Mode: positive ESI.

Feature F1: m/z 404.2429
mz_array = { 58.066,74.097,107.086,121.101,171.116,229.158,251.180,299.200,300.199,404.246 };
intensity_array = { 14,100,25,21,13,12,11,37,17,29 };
Tentative composition C23H34NO5+. A better scan would help confirm this. Observed at 4.1 min.
Peak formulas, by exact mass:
  58.066 = C3H8N+
  74.097 = C4H12N+
  107.086 = C8H11+
  229.158 = C16H21O+
  251.180 = C19H23+
  299.200 = C20H27O2+
  404.246 = precursor

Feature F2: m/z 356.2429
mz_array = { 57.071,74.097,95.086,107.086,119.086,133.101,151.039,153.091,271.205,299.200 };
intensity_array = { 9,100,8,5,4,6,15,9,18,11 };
Ion formula C19H34NO5+; adduct and structure open. A better scan would help confirm this. Observed at 4.1 min.
Peak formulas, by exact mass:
  57.071 = C4H9+
  95.086 = C7H11+
  107.086 = C8H11+
  119.086 = C9H11+
  151.039 = C8H7O3+
  153.091 = C9H13O2+

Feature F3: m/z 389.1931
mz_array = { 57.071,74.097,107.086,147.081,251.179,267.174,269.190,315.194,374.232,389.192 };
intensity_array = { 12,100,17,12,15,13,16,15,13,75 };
C20H30NaO6+; most likely C20H30O6 as [M+Na]+. No structure assigned. Observed at 4.1 min.

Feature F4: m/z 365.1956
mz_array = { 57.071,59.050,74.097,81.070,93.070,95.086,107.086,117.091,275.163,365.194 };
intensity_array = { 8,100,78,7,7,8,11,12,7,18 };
C20H29O6+; most likely C20H28O6 as [M+H]+. No structure assigned. Observed at 4.1 min.
Peak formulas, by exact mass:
  57.071 = C4H9+
  59.050 = C3H7O+
  81.070 = C6H9+
  93.070 = C7H9+
  95.086 = C7H11+
  107.086 = C8H11+
  117.091 = C6H13O2+
  365.194 = precursor

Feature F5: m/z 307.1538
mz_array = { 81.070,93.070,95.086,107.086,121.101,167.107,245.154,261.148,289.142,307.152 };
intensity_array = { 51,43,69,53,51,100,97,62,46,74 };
Losses from the precursor: CH2O2 to 261.148. Small ions: 107.086 C8H11+, 95.086 C7H11+, 93.070 C7H9+. Observed at 4.2 min.

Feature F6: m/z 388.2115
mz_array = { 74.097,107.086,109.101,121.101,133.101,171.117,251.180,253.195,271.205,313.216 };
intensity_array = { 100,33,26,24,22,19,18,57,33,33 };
Tentative composition C22H30NO5+. Observed at 4.2 min.
Peak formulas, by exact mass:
  74.097 = C4H12N+
  107.086 = C8H11+
  109.101 = C8H13+
  251.180 = C19H23+
  253.195 = C19H25+
  271.205 = C19H27O+
  313.216 = C21H29O2+ (loss of CHNO3)

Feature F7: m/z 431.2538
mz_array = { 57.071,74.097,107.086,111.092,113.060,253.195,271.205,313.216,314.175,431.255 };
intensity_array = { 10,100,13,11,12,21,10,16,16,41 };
Tentative composition C24H35N2O5+. Another ion of the same compound would help confirm this. Observed at 4.1 min.
Peak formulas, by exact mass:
  57.071 = C4H9+
  74.097 = C4H12N+
  107.086 = C8H11+
  111.092 = C6H11N2+
  113.060 = C6H9O2+
  253.195 = C19H25+
  313.216 = C21H29O2+
  314.175 = C19H24NO3+
  431.255 = precursor

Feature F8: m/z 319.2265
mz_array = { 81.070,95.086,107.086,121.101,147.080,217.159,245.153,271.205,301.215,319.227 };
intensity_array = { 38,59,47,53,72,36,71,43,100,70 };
C20H31O3+; most likely C20H30O3 as [M+H]+. No structure assigned. Observed at 4.1 min.
Peak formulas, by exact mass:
  81.070 = C6H9+
  95.086 = C7H11+
  107.086 = C8H11+
  217.159 = C15H21O+
  245.153 = C16H21O2+ (loss of C4H10O)
  271.205 = C19H27O+ (loss of CH4O2)
  319.227 = precursor

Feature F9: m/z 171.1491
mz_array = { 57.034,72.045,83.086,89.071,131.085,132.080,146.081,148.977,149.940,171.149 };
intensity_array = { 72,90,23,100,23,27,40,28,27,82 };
C9H19N2O+; most likely C9H18N2O as [M+H]+. No structure assigned. Observed at 4.1 min.
Peak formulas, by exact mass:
  57.034 = C3H5O+
  72.045 = C3H6NO+ (loss of C6H13N)
  83.086 = C6H11+ (loss of C3H8N2O)
  89.071 = C3H9N2O+ (loss of C6H10)
  171.149 = precursor

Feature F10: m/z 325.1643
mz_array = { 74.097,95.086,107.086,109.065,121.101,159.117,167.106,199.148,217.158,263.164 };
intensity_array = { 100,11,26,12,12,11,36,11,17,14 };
C17H25O6+; most likely C17H24O6 as [M+H]+. No structure assigned. Observed at 4.2 min.
Peak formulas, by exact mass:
  95.086 = C7H11+
  107.086 = C8H11+
  109.065 = C7H9O+
  167.106 = C10H15O2+
  199.148 = C15H19+
  217.158 = C15H21O+
  263.164 = C16H23O3+ (loss of CH2O3)

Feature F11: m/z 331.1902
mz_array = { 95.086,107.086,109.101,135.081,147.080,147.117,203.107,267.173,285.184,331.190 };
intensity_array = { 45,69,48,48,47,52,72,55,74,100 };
Ion formula C20H27O4+; adduct and structure open. Observed at 4.1 min.
Peak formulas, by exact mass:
  95.086 = C7H11+
  107.086 = C8H11+
  109.101 = C8H13+
  135.081 = C9H11O+
  203.107 = C13H15O2+
  331.190 = precursor

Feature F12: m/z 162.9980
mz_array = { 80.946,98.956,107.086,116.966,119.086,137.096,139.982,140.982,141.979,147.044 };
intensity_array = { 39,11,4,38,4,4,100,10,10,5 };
Likely inorganic or metal-containing ion. Observed at 4.2 min.

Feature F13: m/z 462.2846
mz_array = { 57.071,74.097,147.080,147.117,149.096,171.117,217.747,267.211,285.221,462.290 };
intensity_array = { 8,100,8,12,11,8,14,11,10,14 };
Tentative composition C26H40NO6+. Observed at 4.2 min.
Peak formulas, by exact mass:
  57.071 = C4H9+
  74.097 = C4H12N+
  267.211 = C20H27+
  285.221 = C20H29O+
  462.290 = precursor

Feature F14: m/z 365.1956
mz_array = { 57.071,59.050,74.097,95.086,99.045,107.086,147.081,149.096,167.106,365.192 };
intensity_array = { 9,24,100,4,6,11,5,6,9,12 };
C20H29O6+; most likely C20H28O6 as [M+H]+. No structure assigned. Much of the strong signal is not assigned to this ion. Observed at 4.2 min.

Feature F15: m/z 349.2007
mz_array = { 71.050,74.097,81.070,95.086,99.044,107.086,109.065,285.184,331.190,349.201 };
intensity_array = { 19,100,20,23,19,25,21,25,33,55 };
C20H29O5+; most likely C20H28O5 as [M+H]+. No structure assigned. Observed at 4.2 min.
Peak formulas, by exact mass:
  71.050 = C4H7O+
  81.070 = C6H9+
  95.086 = C7H11+
  99.044 = C5H7O2+
  107.086 = C8H11+
  109.065 = C7H9O+
  331.190 = C20H27O4+ (loss of H2O)
  349.201 = precursor

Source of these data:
Source given for the study: environmental samples
Acquired on: Q Exactive HF
Preparation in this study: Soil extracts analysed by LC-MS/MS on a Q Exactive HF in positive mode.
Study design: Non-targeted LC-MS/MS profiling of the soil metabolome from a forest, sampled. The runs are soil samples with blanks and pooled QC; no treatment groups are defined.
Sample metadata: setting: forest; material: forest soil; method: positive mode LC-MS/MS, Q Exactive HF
Data set: Tuebingen Forest Soil Meta-Metabolome
Keywords: Soil, Meta-Metabolome
